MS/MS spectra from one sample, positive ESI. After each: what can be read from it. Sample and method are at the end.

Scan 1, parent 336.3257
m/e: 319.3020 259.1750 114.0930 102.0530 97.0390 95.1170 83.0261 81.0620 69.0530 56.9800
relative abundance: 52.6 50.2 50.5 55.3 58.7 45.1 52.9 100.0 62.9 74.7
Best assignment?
No confident match or formula. Eluted at 37.0 min.

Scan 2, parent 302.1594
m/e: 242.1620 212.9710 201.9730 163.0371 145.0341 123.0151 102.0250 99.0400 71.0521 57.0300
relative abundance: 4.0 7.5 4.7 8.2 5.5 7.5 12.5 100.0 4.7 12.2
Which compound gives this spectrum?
The ion is C14H24NO6+. This scan alone may not settle the call. Some main peaks are unassigned, so the spectrum may be mixed. Eluted at 37.0 min.

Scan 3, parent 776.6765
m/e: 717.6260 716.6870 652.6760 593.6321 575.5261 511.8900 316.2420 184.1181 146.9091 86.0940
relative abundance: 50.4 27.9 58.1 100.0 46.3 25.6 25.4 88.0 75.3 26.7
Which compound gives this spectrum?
Ion formula probably C48H90NO6+. Eluted at 37.0 min.

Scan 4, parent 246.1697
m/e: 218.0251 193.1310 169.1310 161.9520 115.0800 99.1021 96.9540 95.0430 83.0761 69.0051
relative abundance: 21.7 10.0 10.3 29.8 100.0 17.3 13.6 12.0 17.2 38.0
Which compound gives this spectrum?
Ion formula probably C12H24NO4+. Some main peaks are unassigned, so the spectrum may be mixed. Eluted at 37.0 min.

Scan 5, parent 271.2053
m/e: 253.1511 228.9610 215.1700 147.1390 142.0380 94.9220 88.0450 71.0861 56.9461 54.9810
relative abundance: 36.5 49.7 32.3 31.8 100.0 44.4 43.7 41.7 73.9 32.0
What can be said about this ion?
No confident match or formula. Eluted at 37.0 min.

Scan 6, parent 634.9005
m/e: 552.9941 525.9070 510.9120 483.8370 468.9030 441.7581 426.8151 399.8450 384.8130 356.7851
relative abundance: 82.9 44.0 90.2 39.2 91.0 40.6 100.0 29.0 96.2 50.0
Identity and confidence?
Likely inorganic or metal-containing ion. Confidence 0.65. Eluted at 37.0 min.

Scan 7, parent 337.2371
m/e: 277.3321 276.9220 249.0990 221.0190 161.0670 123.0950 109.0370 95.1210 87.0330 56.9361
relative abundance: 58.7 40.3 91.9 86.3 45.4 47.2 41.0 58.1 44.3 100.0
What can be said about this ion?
Unknown. Eluted at 37.0 min.

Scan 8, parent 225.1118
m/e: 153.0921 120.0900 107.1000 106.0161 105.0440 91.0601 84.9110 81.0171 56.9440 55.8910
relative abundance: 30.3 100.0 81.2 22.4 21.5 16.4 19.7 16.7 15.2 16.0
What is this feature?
The ion is C12H17O4+. This scan alone may not settle the call. Some main peaks are unassigned, so the spectrum may be mixed. Eluted at 37.0 min.

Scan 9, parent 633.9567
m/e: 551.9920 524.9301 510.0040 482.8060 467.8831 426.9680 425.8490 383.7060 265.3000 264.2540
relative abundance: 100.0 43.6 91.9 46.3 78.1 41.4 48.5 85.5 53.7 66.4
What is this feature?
Likely inorganic or metal-containing ion. Confidence 0.65. Eluted at 37.0 min.

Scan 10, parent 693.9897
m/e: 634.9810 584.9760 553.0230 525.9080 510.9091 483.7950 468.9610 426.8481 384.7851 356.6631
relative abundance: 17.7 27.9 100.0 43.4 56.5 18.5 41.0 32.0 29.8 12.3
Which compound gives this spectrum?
Likely inorganic or metal-containing ion. Confidence 0.65. Eluted at 37.0 min.

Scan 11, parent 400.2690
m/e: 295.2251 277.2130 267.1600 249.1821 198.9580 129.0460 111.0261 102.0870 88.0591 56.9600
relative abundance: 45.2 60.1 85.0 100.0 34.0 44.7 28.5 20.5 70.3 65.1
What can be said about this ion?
Ion formula probably C21H38NO6+. Some main peaks are unassigned, so the spectrum may be mixed. Eluted at 37.0 min.

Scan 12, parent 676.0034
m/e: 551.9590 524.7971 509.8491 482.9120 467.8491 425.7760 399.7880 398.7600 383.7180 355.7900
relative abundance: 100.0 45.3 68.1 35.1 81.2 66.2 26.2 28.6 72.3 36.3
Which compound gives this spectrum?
Likely inorganic or metal-containing ion. Confidence 0.65. Eluted at 37.0 min.

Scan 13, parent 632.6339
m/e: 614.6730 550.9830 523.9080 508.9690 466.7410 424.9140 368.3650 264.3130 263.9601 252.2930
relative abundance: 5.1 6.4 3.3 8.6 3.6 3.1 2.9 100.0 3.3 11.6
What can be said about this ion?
The ion is C42H82NO2+. This scan alone may not settle the call. Some main peaks are unassigned, so the spectrum may be mixed. Eluted at 37.0 min.

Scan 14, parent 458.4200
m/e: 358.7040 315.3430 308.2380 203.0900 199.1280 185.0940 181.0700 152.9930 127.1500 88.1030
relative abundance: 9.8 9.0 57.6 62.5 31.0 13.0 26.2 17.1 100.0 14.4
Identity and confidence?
Ion formula probably C27H56NO4+. This scan alone may not settle the call. Some main peaks are unassigned, so the spectrum may be mixed. Eluted at 37.0 min.

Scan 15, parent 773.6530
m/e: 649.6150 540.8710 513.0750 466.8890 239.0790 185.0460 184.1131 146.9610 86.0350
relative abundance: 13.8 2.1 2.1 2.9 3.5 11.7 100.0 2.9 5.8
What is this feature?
Ion formula probably C44H90N2O6P+. Eluted at 36.9 min.

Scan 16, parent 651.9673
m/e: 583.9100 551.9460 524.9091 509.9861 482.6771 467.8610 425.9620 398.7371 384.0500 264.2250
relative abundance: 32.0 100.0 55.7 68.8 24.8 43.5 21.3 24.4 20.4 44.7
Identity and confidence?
Likely inorganic or metal-containing ion. Confidence 0.65. Eluted at 37.0 min.

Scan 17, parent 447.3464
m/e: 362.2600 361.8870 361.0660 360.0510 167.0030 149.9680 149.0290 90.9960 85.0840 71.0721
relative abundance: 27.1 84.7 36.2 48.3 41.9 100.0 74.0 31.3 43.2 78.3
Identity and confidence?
Ion formula probably C28H47O4+. This scan alone may not settle the call. Some main peaks are unassigned, so the spectrum may be mixed. Eluted at 36.9 min.

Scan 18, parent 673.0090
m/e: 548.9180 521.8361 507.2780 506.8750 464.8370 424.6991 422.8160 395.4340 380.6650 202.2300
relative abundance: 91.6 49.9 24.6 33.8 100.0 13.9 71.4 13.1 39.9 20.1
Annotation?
Likely inorganic or metal-containing ion. Confidence 0.65. Eluted at 37.0 min.

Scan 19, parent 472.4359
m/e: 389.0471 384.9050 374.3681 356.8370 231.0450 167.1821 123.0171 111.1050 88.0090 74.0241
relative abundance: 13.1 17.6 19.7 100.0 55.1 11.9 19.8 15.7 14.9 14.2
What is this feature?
Ion formula probably C28H58NO4+. Some main peaks are unassigned, so the spectrum may be mixed. Eluted at 37.0 min.

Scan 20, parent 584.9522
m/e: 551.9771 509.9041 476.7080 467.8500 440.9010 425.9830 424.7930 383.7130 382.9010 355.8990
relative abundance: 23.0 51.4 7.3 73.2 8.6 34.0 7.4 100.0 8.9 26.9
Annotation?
Likely inorganic or metal-containing ion. Confidence 0.65. Eluted at 37.0 min.

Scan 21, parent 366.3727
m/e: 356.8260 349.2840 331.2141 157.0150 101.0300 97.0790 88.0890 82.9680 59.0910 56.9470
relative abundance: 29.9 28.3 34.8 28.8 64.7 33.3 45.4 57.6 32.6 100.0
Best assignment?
Unknown. Eluted at 37.0 min.

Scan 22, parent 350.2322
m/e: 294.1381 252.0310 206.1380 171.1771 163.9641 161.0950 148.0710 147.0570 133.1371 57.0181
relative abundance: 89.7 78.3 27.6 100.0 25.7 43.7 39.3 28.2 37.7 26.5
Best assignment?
Ion formula probably C20H32NO4+. Some main peaks are unassigned, so the spectrum may be mixed. Eluted at 36.9 min.

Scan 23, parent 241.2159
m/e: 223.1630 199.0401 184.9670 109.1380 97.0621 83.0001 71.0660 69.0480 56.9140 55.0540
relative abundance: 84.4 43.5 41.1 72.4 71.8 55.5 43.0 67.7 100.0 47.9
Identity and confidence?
Not annotated. Eluted at 37.0 min.

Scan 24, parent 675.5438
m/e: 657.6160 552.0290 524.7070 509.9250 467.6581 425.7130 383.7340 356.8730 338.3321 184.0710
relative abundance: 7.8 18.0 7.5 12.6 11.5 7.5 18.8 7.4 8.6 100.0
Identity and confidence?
The ion is C37H76N2O6P+. Some main peaks are unassigned, so the spectrum may be mixed. Eluted at 37.0 min.

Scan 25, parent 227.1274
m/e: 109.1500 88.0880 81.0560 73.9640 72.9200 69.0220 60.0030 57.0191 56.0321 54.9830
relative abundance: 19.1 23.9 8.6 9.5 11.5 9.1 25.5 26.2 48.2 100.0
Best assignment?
Ion formula probably C12H19O4+. This scan alone may not settle the call. Some main peaks are unassigned, so the spectrum may be mixed. Eluted at 37.0 min.

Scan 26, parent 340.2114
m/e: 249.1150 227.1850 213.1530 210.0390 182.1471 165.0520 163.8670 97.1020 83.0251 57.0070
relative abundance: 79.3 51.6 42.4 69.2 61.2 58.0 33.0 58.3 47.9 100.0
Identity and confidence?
Not annotated. Eluted at 37.0 min.

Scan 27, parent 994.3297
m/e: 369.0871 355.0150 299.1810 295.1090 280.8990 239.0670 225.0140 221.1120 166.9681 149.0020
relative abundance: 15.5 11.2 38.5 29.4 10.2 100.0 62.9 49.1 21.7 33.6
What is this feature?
Likely siloxane background ion. This scan alone may not settle the call. Confidence 0.93. Eluted at 37.0 min.

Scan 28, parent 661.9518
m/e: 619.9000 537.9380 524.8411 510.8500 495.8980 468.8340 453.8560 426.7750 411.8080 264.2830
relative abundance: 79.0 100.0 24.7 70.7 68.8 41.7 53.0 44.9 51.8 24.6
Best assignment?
Likely inorganic or metal-containing ion. Confidence 0.65. Eluted at 37.0 min.

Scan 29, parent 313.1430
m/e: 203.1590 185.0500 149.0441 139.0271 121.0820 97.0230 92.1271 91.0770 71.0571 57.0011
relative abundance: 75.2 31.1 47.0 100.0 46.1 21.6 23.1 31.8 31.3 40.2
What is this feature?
Not annotated. Eluted at 37.0 min.

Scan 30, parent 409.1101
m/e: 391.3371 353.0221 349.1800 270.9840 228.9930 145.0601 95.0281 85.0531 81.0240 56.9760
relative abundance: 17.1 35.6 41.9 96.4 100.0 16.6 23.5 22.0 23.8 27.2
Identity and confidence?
No annotation. Eluted at 36.9 min.

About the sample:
Organism or sample type: Homo sapiens
Acquired on: Orbitrap Eclipse
Preparation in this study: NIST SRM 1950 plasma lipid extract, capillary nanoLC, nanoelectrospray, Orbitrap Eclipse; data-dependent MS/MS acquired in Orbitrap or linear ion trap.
Method: MS/MS in quadrupole linear ion trap
Material: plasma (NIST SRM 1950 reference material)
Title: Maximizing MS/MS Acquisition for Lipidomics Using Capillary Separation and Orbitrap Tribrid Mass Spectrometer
